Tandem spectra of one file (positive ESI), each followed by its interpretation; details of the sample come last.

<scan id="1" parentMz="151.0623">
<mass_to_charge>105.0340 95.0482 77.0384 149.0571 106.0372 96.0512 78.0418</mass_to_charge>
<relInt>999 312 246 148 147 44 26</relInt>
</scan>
C6H7N4O+; most likely C6H6N4O as [M+H]+. No structure assigned. A better scan would help confirm this. Eluted at 6.0 min.

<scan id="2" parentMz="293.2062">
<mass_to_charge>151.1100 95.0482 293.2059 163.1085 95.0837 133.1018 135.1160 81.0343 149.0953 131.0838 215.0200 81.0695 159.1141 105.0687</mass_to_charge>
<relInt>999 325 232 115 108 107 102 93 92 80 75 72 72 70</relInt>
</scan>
Formula candidates: C13H29N2O5+ 0.13. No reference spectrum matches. Eluted at 6.2 min.

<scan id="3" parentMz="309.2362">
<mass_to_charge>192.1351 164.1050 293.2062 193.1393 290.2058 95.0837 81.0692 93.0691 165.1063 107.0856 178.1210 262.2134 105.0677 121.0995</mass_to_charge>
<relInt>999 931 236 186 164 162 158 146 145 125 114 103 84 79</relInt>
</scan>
No confident formula. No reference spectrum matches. Eluted at 6.2 min.

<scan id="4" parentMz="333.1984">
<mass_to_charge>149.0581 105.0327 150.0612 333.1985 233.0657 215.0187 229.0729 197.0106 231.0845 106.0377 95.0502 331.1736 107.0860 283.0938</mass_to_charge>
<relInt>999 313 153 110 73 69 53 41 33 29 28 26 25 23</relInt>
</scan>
Tentative composition C20H27O4+. The selected precursor is its M+2 isotope peak. Eluted at 6.3 min.

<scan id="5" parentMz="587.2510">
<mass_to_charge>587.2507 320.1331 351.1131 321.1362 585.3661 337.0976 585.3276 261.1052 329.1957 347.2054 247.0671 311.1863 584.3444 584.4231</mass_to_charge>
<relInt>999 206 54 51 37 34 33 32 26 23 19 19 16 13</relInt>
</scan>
Formula candidates: C29H39N4O7S+ 0.08. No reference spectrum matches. Eluted at 6.3 min.

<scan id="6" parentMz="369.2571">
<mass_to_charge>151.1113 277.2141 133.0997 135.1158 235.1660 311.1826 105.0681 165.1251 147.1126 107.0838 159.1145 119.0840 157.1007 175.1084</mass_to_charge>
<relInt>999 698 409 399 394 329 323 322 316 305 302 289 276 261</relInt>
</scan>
No confident formula. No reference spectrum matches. Eluted at 6.4 min.

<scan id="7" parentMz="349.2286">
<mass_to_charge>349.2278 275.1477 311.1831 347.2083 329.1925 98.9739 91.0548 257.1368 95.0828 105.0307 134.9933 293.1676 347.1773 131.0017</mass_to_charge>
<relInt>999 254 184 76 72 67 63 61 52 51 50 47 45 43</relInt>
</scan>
Mass differences fit C4H8 to 293.1676. No confident formula. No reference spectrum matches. Eluted at 6.4 min.

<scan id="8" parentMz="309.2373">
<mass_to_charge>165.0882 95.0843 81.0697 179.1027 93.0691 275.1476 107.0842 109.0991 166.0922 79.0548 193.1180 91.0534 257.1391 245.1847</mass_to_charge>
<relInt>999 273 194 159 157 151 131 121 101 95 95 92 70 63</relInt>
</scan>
Formula candidates: C14H33N2O5+ 0.13. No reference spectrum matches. Eluted at 6.5 min.

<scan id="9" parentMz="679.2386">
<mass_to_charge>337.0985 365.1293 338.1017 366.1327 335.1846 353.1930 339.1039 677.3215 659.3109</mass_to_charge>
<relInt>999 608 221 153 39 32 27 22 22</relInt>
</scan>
Formula candidates: C36H39O13+ 0.12. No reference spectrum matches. Eluted at 6.5 min.

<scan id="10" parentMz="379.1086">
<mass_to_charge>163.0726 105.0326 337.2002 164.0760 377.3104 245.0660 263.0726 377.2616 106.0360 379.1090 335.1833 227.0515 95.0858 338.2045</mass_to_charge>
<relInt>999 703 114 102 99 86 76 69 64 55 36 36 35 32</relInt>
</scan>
Formula candidates: C16H19N4O5S+ 0.13. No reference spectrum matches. Eluted at 6.6 min.

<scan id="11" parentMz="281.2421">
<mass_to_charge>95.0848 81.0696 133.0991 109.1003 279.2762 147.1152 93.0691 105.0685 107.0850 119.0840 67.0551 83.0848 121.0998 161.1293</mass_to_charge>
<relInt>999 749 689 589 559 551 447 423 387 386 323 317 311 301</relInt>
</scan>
Small ions: 67.0551 C5H7+. No confident formula. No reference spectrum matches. Eluted at 6.7 min.

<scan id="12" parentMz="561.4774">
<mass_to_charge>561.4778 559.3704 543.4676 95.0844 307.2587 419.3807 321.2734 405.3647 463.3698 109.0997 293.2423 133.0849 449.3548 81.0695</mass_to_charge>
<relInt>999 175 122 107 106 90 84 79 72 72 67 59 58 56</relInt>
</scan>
Mass differences fit H2O to 543.4676. No confident formula. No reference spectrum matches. Eluted at 6.8 min.

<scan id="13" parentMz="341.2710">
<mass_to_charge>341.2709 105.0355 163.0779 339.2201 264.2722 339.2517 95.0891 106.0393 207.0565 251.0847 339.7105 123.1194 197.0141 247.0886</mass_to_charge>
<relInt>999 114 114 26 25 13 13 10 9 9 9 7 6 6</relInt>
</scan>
Small ions: 123.1194 C9H15+. Formula candidates: C20H37O4+ 0.45. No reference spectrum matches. Eluted at 7.0 min.

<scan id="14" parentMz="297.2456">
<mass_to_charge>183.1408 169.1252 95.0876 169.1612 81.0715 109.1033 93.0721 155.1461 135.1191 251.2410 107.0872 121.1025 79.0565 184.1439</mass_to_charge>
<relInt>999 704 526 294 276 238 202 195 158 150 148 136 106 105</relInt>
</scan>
Tentative composition C18H33O3+. Eluted at 7.0 min.
Fragment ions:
79.0565 C6H7+
81.0715 C6H9+
93.0721 C7H9+
95.0876 C7H11+
107.0872 C8H11+
109.1033 C8H13+
121.1025 C9H13+
135.1191 C10H15+
169.1612 C11H21O+
183.1408 C11H19O2+
251.2410 C17H31O+ (loss of CH2O2)

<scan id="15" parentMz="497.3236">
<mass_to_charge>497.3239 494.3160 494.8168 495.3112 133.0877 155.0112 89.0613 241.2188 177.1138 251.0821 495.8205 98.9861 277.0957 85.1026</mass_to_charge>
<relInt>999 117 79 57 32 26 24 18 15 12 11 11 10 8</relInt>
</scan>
Small ions: 89.0613 C4H9O2+, 85.1026 C6H13+. Often a marker: 89.0613 (polyethylene glycol unit); isomers are possible. No confident formula. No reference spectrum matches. Eluted at 7.1 min.

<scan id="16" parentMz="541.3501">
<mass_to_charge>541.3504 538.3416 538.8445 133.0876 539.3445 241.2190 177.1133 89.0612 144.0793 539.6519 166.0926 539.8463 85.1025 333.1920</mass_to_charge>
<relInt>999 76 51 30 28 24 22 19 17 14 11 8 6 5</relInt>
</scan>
Small ions: 89.0612 C4H9O2+, 85.1025 C6H13+. Often a marker: 89.0612 (polyethylene glycol unit); isomers are possible. No confident formula. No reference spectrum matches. Eluted at 7.1 min.

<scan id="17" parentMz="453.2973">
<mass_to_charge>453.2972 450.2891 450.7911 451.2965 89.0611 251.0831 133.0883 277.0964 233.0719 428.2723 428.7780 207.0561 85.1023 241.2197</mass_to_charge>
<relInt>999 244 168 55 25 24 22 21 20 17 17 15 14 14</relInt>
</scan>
Tentative composition C27H42NaO4+. This ion alone may not settle the call. Eluted at 7.1 min.

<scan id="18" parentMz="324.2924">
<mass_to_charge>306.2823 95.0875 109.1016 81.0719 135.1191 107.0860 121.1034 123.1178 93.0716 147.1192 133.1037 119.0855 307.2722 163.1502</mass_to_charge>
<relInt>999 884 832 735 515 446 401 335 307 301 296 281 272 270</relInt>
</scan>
Tentative composition C20H38NO2+. Eluted at 7.1 min.
Fragment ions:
81.0719 C6H9+
93.0716 C7H9+
95.0875 C7H11+
107.0860 C8H11+
109.1016 C8H13+
119.0855 C9H11+
121.1034 C9H13+
123.1178 C9H15+
133.1037 C10H13+
135.1191 C10H15+
147.1192 C11H15+
163.1502 C12H19+
306.2823 C20H36NO+ (loss of H2O)

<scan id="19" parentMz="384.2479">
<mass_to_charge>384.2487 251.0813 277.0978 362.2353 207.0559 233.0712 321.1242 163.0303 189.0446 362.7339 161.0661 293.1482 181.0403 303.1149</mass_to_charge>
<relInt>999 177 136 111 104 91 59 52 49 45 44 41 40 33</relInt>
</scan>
Reads as calcium adduct ion (CaC16H39N3O3Na+). Eluted at 7.3 min.

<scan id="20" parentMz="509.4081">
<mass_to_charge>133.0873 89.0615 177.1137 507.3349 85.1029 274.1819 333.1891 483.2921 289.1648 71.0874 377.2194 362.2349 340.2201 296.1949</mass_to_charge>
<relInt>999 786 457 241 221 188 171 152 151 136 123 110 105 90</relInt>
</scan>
Tentative composition C27H57O8+. Eluted at 7.3 min.
Ranked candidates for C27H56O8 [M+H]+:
CCCCCCCCCCCCCOCCOCCOCCOCCOCCOCCOCCO, p=0.21
CC(C)CCCCCCCCCCOCCOCCOCCOCCOCCOCCOCCO, p=0.04
something else, p=0.75
Fragment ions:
71.0874 C5H11+
85.1029 C6H13+

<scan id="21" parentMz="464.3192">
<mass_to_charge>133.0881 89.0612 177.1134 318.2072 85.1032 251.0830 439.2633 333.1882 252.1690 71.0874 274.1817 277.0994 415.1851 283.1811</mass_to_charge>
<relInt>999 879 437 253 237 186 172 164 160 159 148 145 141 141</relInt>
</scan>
Small ions: 89.0612 C4H9O2+, 85.1032 C6H13+, 71.0874 C5H11+. Often a marker: 89.0612 (polyethylene glycol unit); isomers are possible. No confident formula. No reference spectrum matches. Eluted at 7.3 min.

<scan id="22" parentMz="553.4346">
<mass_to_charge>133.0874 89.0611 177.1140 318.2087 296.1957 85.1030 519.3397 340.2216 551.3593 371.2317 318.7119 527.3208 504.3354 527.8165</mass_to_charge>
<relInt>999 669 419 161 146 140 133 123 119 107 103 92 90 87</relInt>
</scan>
Small ions: 89.0611 C4H9O2+, 85.1030 C6H13+. Often a marker: 89.0611 (polyethylene glycol unit); isomers are possible. No confident formula. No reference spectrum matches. Eluted at 7.3 min.

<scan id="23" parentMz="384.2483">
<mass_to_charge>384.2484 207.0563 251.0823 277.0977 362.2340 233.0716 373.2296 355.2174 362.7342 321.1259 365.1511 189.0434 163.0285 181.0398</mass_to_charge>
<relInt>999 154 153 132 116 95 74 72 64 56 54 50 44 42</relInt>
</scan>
Reads as calcium adduct ion (CaC16H39N3O3Na+). Eluted at 7.4 min.

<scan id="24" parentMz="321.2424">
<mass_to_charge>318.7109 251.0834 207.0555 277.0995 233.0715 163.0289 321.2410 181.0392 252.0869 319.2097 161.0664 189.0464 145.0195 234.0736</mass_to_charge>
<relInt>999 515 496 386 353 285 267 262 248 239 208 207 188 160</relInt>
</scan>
Composition C18H34NaO3+; not identified further. This ion alone may not settle the call. Some main peaks are unassigned, so the spectrum may be mixed. Eluted at 7.4 min.

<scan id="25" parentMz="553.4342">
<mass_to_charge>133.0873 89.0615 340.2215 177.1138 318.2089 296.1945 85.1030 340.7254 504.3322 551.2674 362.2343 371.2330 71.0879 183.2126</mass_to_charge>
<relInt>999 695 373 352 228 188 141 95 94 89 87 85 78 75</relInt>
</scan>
Small ions: 89.0615 C4H9O2+, 85.1030 C6H13+. Often a marker: 89.0615 (polyethylene glycol unit); isomers are possible. No confident formula. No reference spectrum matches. Eluted at 7.4 min.

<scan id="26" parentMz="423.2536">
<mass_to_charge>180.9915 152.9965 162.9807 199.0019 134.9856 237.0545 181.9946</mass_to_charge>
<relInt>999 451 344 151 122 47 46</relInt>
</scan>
C20H40O7P+; most likely C20H39O7P as [M+H]+. No structure assigned. A better scan would help confirm this. Eluted at 7.4 min.
Ranked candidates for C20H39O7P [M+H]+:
dibutyl 2-dibutoxyphosphorylbutanedioate, CCCCOC(=O)CC(C(=O)OCCCC)P(=O)(OCCCC)OCCCC, p=0.45
something else, p=0.55
Fragment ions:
134.9856 C3H4O4P+
152.9965 C3H6O5P+
162.9807 C4H4O5P+
180.9915 C4H6O6P+
237.0545 C8H14O6P+

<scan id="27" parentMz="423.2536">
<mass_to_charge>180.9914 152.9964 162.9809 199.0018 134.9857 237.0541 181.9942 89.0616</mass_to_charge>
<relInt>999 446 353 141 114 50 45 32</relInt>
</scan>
Tentatively dibutyl 2-dibutoxyphosphorylbutanedioate, CCCCOC(=O)CC(C(=O)OCCCC)P(=O)(OCCCC)OCCCC (C20H39O7P, [M+H]+). A better scan would help confirm this. Eluted at 7.4 min.
Ranked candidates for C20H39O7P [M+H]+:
dibutyl 2-dibutoxyphosphorylbutanedioate, CCCCOC(=O)CC(C(=O)OCCCC)P(=O)(OCCCC)OCCCC, p=0.53
something else, p=0.47
Fragment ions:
134.9857 C3H4O4P+
152.9964 C3H6O5P+
162.9809 C4H4O5P+
180.9914 C4H6O6P+
237.0541 C8H14O6P+

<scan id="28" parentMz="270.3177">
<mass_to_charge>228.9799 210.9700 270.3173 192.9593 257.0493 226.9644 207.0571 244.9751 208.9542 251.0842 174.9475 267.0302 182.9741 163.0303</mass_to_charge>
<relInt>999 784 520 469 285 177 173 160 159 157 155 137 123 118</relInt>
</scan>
Tentative composition C18H40N+. A better scan would help confirm this. Some main peaks are unassigned, so the spectrum may be mixed. Eluted at 7.4 min.

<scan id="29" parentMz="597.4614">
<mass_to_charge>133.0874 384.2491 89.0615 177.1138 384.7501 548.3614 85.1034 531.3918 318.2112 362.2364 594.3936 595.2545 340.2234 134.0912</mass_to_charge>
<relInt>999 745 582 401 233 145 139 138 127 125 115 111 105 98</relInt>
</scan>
Tentative composition C31H65O10+. The call may need more than this one scan. Eluted at 7.5 min.
Ranked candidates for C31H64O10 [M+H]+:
CCCCOC(C)COC(C)COC(C)COC(C)COC(C)COC(C)COC(C)COC(C)COC(C)CO, p=0.07
CCCCOCC(C)OCC(C)OCC(C)OCC(C)OCC(C)OCC(C)OCC(C)OCC(C)OCC(C)O, p=0.07
something else, p=0.86
Fragment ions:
85.1034 C6H13+
89.0615 C4H9O2+
133.0874 C6H13O3+
177.1138 C8H17O4+
531.3918 C29H55O8+ (loss of C2H10O2)

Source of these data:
Species: Homo sapiens
Mass spectrometer: impact
Preparation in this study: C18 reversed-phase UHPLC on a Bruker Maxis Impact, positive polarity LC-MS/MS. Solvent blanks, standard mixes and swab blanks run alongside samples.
Material: Stool
Method: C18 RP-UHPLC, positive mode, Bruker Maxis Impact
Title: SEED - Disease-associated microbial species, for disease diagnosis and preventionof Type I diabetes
